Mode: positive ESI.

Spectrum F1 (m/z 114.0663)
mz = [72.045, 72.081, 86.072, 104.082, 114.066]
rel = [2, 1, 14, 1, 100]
annotation = ["C3H6NO+ (loss of CH2N2)", "", "C3H8N3+ (loss of CO)", "", "C4H8N3O+ precursor"]
[M+H]+ of C4H7N3O; probably Creatinine, CN1CC(=O)NC1=N or a near isomer. (p = 0.71). Eluted at 1370 s. Energy setting: 30.
Possible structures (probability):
Creatinine, CN1CC(=O)NC1=N as [M+H]+, p=0.36
Creatine, CN(CC(=O)O)C(=N)N as [M+H-H2O]+, p=0.05
other, p=0.59

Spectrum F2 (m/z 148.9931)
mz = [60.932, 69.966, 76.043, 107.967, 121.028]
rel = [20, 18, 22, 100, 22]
Reads as inorganic or metal-containing ion. This scan alone may not settle the call. (p = 0.78). Eluted at 1368 s. Energy setting: 30.

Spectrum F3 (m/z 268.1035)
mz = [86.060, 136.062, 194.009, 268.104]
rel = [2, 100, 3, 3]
annotation = ["", "C5H6N5+", "", "C10H14N5O4+ precursor"]
[M+H]+ of C10H13N5O4; best candidate, uncertain: Adenosine, Nc1ncnc2c1ncn2C1OC(CO)C(O)C1O. Class: Purine nucleosides. (p = 0.64). Eluted at 1369 s. Energy setting: 30.
Possible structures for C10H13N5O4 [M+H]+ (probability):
Adenosine, Nc1ncnc2c1ncn2C1OC(CO)C(O)C1O, p=0.64
other, p=0.36

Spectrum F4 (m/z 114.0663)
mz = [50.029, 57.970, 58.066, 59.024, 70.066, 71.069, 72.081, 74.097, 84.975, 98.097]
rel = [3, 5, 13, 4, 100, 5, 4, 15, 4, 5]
Ion formula probably C4H8N3O+. This scan alone may not settle the call. Eluted at 1370 s. Energy setting: 30.

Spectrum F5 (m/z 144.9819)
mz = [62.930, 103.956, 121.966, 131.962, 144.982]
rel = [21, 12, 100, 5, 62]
Reads as inorganic or metal-containing ion. (p = 0.80). Eluted at 1370 s. Energy setting: 30.

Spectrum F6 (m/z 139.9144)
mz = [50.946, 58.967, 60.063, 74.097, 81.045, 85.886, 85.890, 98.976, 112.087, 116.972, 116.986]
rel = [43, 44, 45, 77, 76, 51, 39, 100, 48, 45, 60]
Reads as inorganic or metal-containing ion. (p = 0.65). Eluted at 1368 s. Energy setting: 30.

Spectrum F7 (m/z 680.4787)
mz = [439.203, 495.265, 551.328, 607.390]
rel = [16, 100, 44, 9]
annotation = ["C26H32O4P+", "C30H40O4P+", "C34H48O4P+", "C38H56O4P+ (loss of C4H11N)"]
[M+NH4]+ of C42H63O4P; a weak lead is Tris(2,4-di-tert-butylphenyl)phosphate, CC(C)(C)c1ccc(OP(=O)(Oc2ccc(C(C)(C)C)cc2C(C)(C)C)Oc2ccc(C(C)(C)C)cc2C(C)(C)C)c(C(C)(C)C)c1 or something close to it. Class: Organic phosphoric acids and derivatives. (p = 0.63). Eluted at 1368 s. Energy setting: 30.
Possible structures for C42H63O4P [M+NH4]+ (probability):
Tris(2,4-di-tert-butylphenyl)phosphate, CC(C)(C)c1ccc(OP(=O)(Oc2ccc(C(C)(C)C)cc2C(C)(C)C)Oc2ccc(C(C)(C)C)cc2C(C)(C)C)c(C(C)(C)C)c1, p=0.32
other, p=0.68

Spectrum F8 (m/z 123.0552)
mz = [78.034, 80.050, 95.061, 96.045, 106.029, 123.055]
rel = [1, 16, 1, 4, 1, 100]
annotation = ["C5H4N+ (loss of CH3NO)", "C5H6N+ (loss of HNCO)", "C5H7N2+ (loss of CO)", "C5H6NO+ (loss of HCN)", "C6H4NO+ (loss of NH3)", "C6H7N2O+ precursor"]
[M+H]+ of C6H6N2O, probably Nicotinamide, NC(=O)c1cccnc1. Class: Pyridines and derivatives. (p = 0.73). Eluted at 1367 s. Energy setting: 30.
Possible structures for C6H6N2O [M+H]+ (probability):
Nicotinamide, NC(=O)c1cccnc1, p=0.73
other, p=0.27

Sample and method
Species: Mus musculus
Mass spectrometer: Thermo Q Exactive HF-X Orbitrap
Extract: acetonitrile/methanol/water 4/4/2
Treatment: fed (control)
Genotype: wild type
Material: Liver
Method: HILIC positive mode
Sample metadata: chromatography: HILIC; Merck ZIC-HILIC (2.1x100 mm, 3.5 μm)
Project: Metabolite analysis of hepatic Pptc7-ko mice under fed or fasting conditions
